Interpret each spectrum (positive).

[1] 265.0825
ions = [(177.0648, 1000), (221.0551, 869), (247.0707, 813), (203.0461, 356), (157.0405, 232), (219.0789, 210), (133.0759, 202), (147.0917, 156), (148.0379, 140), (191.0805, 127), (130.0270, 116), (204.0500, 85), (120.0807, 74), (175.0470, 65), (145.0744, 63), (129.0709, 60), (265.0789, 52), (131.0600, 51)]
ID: C12H13N2O5+; most likely C12H12N2O5 as [M+H]+. No structure assigned. Retention 2.5 min.
Chance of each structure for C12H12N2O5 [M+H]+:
temodox, Cc1c(C(=O)OCCO)[n+]([O-])c2ccccc2[n+]1[O-] (45%)
other (55%)

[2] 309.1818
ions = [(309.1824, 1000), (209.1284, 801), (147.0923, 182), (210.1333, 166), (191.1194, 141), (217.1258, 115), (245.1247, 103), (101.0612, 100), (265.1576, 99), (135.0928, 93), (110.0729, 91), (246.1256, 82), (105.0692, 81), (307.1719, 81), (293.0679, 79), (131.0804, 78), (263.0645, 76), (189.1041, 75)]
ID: Best ion formula, uncertain: C16H25N2O4+. This scan alone may not settle the call. Retention 2.8 min.

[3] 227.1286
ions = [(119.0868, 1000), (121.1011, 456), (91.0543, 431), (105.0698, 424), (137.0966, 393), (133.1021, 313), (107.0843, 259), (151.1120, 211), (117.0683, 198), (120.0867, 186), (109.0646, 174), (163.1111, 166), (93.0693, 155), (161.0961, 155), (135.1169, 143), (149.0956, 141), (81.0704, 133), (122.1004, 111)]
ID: Losses from the precursor: C6H10O4 to 81.0704. C12H19O4+; most likely C12H18O4 as [M+H]+. No structure assigned. Retention 3.1 min.

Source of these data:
Species: Ceratotherium simum simum
Acquired on: maXis
Preparation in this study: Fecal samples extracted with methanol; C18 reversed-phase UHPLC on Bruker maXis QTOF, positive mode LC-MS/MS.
Sample: extract: methanol; material: feces; method: C18 UHPLC, Bruker maXis QTOF, positive mode
Data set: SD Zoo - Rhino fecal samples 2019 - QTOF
